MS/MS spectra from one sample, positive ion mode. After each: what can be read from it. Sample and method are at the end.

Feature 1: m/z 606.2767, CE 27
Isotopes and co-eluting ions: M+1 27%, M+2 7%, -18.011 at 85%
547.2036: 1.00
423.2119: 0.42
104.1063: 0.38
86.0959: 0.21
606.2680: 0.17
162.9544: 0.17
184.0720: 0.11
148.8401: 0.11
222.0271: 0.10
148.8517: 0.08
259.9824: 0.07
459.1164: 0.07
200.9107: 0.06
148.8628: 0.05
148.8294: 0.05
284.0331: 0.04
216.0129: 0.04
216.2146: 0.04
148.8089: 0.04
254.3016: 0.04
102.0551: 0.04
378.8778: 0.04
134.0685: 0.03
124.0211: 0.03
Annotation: A weak lead: PC 18:1;O2, C26H50NO10P, [M+K]+. This ion alone may not settle the call. Estimated probability 0.53. It comes off at 0.7 min.
Peak formulas, by exact mass: 547.2036 C23H41KO10P+; 222.0271 C5H14KNO4P+; 162.9544 C2H5KO4P+; 104.1063 C5H14NO+; 86.0959 C5H12N+

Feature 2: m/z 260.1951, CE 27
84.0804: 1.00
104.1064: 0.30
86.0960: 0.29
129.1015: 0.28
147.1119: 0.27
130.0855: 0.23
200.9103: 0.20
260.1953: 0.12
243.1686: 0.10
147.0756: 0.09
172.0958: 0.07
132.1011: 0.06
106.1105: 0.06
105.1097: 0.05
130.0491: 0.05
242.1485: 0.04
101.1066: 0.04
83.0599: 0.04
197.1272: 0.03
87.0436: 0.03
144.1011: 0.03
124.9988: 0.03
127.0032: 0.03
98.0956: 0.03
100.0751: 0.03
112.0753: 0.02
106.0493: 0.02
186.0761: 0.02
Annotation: C12H26N3O3+; most likely C12H25N3O3 as [M+H]+. No structure assigned. Class: Carboxylic acids and derivatives. Estimated probability 0.91. The spectrum may be mixed. It comes off at 0.7 min.
Peak formulas, by exact mass: 260.1953 C12H26N3O3+ precursor; 243.1686 C12H23N2O3+; 172.0958 C8H14NO3+; 147.1119 C6H15N2O2+; 147.0756 C5H11N2O3+; 132.1011 C6H14NO2+; 130.0855 C6H12NO2+; 130.0491 C5H8NO3+; 129.1015 C6H13N2O+; 104.1064 C5H14NO+; 86.0960 C5H12N+; 84.0804 C5H10N+
Ranked candidates for C12H25N3O3 [M+H]+: 0.20 isoleucyl-lysine, CCC(C)C(N)C(=O)NC(CCCCN)C(=O)O; 0.12 leucyllysine, CC(C)CC(N)C(=O)NC(CCCCN)C(=O)O; 0.68 other

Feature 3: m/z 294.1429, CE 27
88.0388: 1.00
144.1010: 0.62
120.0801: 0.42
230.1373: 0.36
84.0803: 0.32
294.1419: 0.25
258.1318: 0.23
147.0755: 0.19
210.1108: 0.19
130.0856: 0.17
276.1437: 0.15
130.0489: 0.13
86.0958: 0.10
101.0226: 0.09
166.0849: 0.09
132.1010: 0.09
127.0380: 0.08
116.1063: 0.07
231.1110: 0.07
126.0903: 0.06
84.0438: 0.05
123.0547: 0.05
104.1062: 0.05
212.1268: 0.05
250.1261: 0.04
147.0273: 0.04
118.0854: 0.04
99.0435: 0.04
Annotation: Small ions: 120.0801 C8H10N+, 101.0226 C4H5O3+, 88.0388 C3H6NO2+, 86.0958 C5H12N+, 84.0803 C5H10N+. Possible markers: 120.0801 (phenylalanine immonium), 84.0803 (lysine or pipecolate immonium). Formula: undetermined. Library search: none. The spectrum may be mixed. It comes off at 0.6 min.

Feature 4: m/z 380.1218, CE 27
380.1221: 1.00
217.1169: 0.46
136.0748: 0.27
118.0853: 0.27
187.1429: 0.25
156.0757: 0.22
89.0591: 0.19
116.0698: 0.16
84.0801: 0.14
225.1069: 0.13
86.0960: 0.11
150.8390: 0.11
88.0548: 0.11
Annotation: Small ions: 118.0853 C5H12NO2+, 116.0698 C5H10NO2+, 89.0591 C4H9O2+, 86.0960 C5H12N+, 84.0801 C5H10N+. Possible markers: 89.0591 (polyethylene glycol unit), 86.0960 (leucine or isoleucine immonium), 84.0801 (lysine or pipecolate immonium). Formula: undetermined. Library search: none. The spectrum may be mixed. It comes off at 0.6 min.

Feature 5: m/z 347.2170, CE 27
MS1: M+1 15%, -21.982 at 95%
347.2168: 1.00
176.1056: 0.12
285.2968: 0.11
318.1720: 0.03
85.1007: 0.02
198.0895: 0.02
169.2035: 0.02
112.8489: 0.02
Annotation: The ion is C19H32NaO4+. This ion alone may not settle the call. It comes off at 2.0 min.

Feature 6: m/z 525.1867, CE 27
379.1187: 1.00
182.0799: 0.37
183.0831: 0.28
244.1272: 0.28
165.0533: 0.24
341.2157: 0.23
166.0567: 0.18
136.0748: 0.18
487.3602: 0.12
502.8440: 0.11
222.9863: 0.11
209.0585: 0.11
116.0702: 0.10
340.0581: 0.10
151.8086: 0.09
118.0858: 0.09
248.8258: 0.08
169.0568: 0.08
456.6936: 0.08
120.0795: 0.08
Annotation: Small ions: 118.0858 C5H12NO2+, 116.0702 C5H10NO2+. Formula: undetermined. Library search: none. The spectrum may be mixed. It comes off at 0.6 min.

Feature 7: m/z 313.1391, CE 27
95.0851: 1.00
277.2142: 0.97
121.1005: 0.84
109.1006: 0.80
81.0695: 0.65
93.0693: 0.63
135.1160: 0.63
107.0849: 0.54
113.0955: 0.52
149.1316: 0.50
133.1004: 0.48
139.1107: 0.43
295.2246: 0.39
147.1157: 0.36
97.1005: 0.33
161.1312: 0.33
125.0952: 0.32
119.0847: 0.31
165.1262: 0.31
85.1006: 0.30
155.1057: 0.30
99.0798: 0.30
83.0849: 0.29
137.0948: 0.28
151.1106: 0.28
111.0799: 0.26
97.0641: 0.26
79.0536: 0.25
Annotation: Small ions: 149.1316 C11H17+, 135.1160 C10H15+, 133.1004 C10H13+, 121.1005 C9H13+, 119.0847 C9H11+, 109.1006 C8H13+, 107.0849 C8H11+, 97.1005 C7H13+, 95.0851 C7H11+, 93.0693 C7H9+, 85.1006 C6H13+, 83.0849 C6H11+, 81.0695 C6H9+, 79.0536 C6H7+. Formula: undetermined. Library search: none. The spectrum may be mixed. It comes off at 0.8 min.

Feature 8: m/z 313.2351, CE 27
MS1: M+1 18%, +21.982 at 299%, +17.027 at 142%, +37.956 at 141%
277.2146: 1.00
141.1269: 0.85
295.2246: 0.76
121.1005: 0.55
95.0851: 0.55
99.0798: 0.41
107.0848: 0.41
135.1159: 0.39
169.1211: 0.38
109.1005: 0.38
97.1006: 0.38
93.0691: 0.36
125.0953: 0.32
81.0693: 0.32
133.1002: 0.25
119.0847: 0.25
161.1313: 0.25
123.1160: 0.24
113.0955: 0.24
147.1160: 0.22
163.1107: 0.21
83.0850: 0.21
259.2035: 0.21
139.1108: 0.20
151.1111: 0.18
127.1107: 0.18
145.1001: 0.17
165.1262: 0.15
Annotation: Ion formula probably C18H33O4+. This ion alone may not settle the call. Estimated probability 0.78. It comes off at 1.6 min.
Peak formulas, by exact mass: 295.2246 C18H31O3+; 277.2146 C18H29O2+; 259.2035 C18H27O+; 169.1211 C10H17O2+; 165.1262 C11H17O+; 163.1107 C11H15O+; 161.1313 C12H17+; 151.1111 C10H15O+; 147.1160 C11H15+; 145.1001 C11H13+; 141.1269 C9H17O+; 139.1108 C9H15O+; 135.1159 C10H15+; 133.1002 C10H13+; 127.1107 C8H15O+; 125.0953 C8H13O+; 123.1160 C9H15+; 121.1005 C9H13+; 119.0847 C9H11+; 113.0955 C7H13O+; 109.1005 C8H13+; 107.0848 C8H11+; 99.0798 C6H11O+; 97.1006 C7H13+; 95.0851 C7H11+; 93.0691 C7H9+; 83.0850 C6H11+; 81.0693 C6H9+

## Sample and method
Species: Helicoverpa armigera
Mass spectrometer: Thermo Fusion Tribrid Orbitrap
Material: whole larvae
Method: positive mode
Treatment: artificial diet (control)
Time: early response (0.5-6 h)
Medium: artificial diet
Sample metadata: sample source: Early
Project: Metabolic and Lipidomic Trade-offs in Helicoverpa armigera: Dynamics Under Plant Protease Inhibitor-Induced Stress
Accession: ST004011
